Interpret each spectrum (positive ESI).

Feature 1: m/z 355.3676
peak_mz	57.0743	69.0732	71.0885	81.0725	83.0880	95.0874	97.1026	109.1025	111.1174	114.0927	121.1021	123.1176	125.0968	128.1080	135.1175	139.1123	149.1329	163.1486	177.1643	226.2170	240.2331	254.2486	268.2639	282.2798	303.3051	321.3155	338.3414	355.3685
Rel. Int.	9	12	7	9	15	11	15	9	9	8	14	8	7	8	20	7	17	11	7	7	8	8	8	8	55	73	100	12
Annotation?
Tentative composition C22H47N2O+. It comes off at 4.4 min.

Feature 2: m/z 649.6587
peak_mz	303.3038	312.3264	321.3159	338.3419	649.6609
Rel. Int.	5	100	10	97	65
assignment	C22H39+	C20H42NO+	C22H41O+	C22H44NO+	C42H85N2O2+ (precursor)
Which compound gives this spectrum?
Tentative composition C42H85N2O2+. It comes off at 4.4 min.

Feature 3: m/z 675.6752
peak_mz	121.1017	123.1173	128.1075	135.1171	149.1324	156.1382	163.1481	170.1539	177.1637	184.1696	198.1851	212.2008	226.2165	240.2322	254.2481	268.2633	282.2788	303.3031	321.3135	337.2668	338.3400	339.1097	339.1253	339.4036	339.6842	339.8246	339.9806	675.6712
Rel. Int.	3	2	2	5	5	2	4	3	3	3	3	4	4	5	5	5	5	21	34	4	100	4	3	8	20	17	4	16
assignment	-	-	-	C10H15+	C11H17+	-	-	-	-	-	-	C13H26NO+	C14H28NO+	C15H30NO+	C16H32NO+	C17H34NO+	C18H36NO+	C22H39+	C22H41O+	-	C22H44NO+	-	-	-	-	-	-	C44H87N2O2+ (precursor)
Annotation?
Likely the lipid FA 22:1 amide (C22H43NO, [2M+H]+). Another ion of the same compound would help confirm this. It comes off at 4.4 min.

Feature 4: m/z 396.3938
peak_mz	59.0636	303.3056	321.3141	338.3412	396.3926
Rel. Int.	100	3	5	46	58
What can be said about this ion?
Tentative composition C24H50N3O+. Another ion of the same compound would help confirm this. It comes off at 4.4 min.

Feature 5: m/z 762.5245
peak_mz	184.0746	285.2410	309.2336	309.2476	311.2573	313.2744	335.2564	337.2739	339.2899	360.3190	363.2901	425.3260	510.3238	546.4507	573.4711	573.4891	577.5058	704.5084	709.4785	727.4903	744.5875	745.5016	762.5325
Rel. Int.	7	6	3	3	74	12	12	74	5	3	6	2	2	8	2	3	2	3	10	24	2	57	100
assignment	C12H10NO+	C17H33O3+	-	-	C19H35O3+	C19H37O3+	C21H35O3+	C21H37O3+	C21H39O3+	-	C23H39O3+	-	-	C34H60NO4+	-	C37H65O4+	-	-	C40H70O8P+	C40H72O9P+	-	C40H74O10P+	C40H77NO10P+ (precursor)
What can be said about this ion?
Tentative composition C40H77NO10P+. It comes off at 4.7 min.

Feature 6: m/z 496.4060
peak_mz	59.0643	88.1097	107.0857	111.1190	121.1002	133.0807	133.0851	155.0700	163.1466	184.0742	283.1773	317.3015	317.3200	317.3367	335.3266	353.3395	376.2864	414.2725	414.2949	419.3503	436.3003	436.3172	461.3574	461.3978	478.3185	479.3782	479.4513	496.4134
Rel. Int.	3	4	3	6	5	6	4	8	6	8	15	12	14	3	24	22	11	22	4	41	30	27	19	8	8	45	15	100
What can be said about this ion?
Precursor loses NH3 to 479.3782. By mass alone: 107.0857 C8H11+. No formula scored well. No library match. It comes off at 4.7 min.

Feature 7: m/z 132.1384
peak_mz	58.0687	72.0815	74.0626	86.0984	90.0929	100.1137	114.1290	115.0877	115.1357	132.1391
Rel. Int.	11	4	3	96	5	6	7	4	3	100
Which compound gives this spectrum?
Ion formula C7H18NO+; adduct and structure open. This scan alone may not settle the call. Much of the strong signal is not assigned to this ion. It comes off at 4.8 min.

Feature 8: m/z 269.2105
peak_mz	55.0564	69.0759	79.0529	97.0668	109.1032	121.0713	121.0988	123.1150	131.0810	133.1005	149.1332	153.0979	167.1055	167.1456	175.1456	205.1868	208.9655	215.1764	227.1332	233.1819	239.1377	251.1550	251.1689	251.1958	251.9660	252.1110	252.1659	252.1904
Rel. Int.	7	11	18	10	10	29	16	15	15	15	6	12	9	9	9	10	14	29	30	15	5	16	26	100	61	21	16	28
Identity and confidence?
By mass alone: 149.1332 C11H17+. No formula scored well. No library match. It comes off at 4.8 min.

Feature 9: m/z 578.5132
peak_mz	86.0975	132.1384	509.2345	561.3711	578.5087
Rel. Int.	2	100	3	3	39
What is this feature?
By mass alone: 132.1384 C7H18NO+. Ranked ion formulas (unconfirmed): C36H68NO4+, score 0.72. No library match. It comes off at 4.8 min.

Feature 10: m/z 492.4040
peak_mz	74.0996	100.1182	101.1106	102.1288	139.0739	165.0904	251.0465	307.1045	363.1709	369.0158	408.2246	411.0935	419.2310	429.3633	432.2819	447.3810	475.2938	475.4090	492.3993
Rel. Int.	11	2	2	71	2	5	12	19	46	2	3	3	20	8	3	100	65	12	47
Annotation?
Tentative composition C30H54NO4+. This spectrum alone may not be enough to confirm it. It comes off at 4.8 min.

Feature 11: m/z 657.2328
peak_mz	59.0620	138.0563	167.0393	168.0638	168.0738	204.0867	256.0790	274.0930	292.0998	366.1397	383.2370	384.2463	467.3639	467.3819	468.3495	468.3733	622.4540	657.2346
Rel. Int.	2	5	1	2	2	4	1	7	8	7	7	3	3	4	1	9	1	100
assignment	-	-	-	-	-	C8H14NO5+	-	C11H16NO7+	C21H12N2+•	C14H24NO10+	C16H35N2O8+	-	-	-	-	-	-	C25H41N2O18+ (precursor)
Identity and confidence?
Ion formula C25H41N2O18+; adduct and structure open. Class: Organooxygen compounds. It comes off at 4.8 min.

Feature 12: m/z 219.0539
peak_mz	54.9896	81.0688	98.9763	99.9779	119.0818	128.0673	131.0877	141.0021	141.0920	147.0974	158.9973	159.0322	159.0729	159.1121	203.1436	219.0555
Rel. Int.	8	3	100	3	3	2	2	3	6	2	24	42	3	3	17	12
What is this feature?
Likely metal adduct ion. It comes off at 4.9 min.

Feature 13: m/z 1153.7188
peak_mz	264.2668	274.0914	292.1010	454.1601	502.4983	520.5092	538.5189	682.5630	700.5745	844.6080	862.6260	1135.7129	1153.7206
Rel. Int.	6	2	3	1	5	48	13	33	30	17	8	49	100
assignment	C18H34N+	C11H16NO7+	C11H18NO8+	-	C34H64NO+	-	-	C40H76NO7+	C40H78NO8+	C46H86NO12+	C46H88NO13+	C57H103N2O20+	C57H105N2O21+ (precursor)
Best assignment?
[M+H]+ of C57H104N2O21; a weak lead is GM3 d18:1/16:0, CCCCCCCCCCCCCC=CC(O)C(COC1OC(CO)C(OC2OC(CO)C(O)C(OC3(C(=O)O)CC(O)C(NC(C)=O)C(C(O)C(O)CO)O3)C2O)C(O)C1O)NC(=O)CCCCCCCCCCCCCCC or something close to it. Class: Sphingolipids. It comes off at 4.9 min.
Structure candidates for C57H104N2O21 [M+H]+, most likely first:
  GM3 d18:1/16:0, CCCCCCCCCCCCCC=CC(O)C(COC1OC(CO)C(OC2OC(CO)C(O)C(OC3(C(=O)O)CC(O)C(NC(C)=O)C(C(O)C(O)CO)O3)C2O)C(O)C1O)NC(=O)CCCCCCCCCCCCCCC 0.52
  GM3 d20:1/14:0, CCCCCCCCCCCCCCCC=CC(O)C(COC1OC(CO)C(OC2OC(CO)C(O)C(OC3(C(=O)O)CC(O)C(NC(C)=O)C(C(O)C(O)CO)O3)C2O)C(O)C1O)NC(=O)CCCCCCCCCCCCC 0.05
  CCCCCCCCCCCCCC=CC(O)C(COC1OC(CO)C(O)C(OC2OC(CO)C(O)C(OC3(C(=O)O)CC(O)C(NC(C)=O)C(C(O)C(O)CO)O3)C2O)C1O)NC(=O)CCCCCCCCCCCCCCC 0.03
  not listed 0.40

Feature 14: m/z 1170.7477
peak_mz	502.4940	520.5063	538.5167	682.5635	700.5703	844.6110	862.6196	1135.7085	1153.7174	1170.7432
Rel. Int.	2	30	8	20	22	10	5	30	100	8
assignment	-	-	-	C40H76NO7+	C40H78NO8+	-	-	C57H103N2O20+	C57H105N2O21+	C57H108N3O21+ (precursor)
Best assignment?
Ion C57H108N3O21+, likely [M+NH4]+ of C57H104N2O21; structure open. Class: Sphingolipids. It comes off at 4.9 min.
Structure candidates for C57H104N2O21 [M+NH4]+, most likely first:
  GM3 d18:1/16:0, CCCCCCCCCCCCCC=CC(O)C(COC1OC(CO)C(OC2OC(CO)C(O)C(OC3(C(=O)O)CC(O)C(NC(C)=O)C(C(O)C(O)CO)O3)C2O)C(O)C1O)NC(=O)CCCCCCCCCCCCCCC 0.43
  not listed 0.57

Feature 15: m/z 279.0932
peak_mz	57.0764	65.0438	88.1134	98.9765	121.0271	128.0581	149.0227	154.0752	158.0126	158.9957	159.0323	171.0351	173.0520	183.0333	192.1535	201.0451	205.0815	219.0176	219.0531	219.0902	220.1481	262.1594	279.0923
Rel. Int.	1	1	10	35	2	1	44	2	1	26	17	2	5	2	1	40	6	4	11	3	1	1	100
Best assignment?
Ion formula C18H16OP+; adduct and structure open. It comes off at 4.9 min.

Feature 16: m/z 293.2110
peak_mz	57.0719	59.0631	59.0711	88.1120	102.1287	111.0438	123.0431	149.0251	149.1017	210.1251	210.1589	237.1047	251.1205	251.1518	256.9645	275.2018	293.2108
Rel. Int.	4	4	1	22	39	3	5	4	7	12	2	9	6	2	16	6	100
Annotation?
Precursor loses H2O to 275.2018. By mass alone: 102.1287 C6H16N+, 88.1120 C5H14N+. No formula scored well. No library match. It comes off at 5.0 min.

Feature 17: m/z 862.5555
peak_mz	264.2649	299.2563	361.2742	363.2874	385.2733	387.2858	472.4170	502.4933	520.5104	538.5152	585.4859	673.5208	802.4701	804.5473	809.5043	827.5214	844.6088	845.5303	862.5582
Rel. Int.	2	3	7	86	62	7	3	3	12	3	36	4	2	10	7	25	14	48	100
assignment	-	-	C23H37O3+	C23H39O3+	-	C25H39O3+	-	-	C34H66NO2+	-	C38H65O4+	-	-	C46H79NO8P+	C48H74O8P+	C48H76O9P+	-	C48H78O10P+	C48H81NO10P+ (precursor)
What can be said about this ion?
Tentative composition C48H81NO10P+. It comes off at 5.0 min.

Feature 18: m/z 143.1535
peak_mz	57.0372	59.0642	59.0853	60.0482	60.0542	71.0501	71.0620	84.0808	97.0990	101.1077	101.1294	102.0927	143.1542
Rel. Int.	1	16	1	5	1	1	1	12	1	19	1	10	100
assignment	-	-	-	-	-	-	-	C5H10N+	-	C5H13N2+	-	-	C8H19N2+ (precursor)
Annotation?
Ion C8H19N2+, likely [M+H]+ of C8H18N2; structure open. Class: Organonitrogen compounds. It comes off at 5.0 min.
Structure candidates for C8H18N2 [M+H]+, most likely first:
  N,N'-di(propan-2-yl)ethene-1,2-diamine, CC(C)NC=CNC(C)C 0.06
  N,N'-di(propan-2-yl)ethanimidamide, CC(=NC(C)C)NC(C)C 0.06
  not listed 0.88

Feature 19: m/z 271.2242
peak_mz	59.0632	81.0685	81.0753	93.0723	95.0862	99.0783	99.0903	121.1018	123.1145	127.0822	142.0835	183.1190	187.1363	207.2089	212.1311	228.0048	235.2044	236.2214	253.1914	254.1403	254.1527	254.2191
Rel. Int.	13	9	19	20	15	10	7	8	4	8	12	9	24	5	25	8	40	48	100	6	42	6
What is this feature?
Tentative composition C16H31O3+. This scan alone may not settle the call. It comes off at 5.1 min.

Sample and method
Species: Homo sapiens
Study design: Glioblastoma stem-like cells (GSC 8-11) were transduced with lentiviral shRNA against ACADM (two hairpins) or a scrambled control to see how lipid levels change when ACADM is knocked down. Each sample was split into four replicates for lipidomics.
Material: cultured cells
Strain: GSC 8-11
Genotype: ACADM knockdown (shACADM6)
Study: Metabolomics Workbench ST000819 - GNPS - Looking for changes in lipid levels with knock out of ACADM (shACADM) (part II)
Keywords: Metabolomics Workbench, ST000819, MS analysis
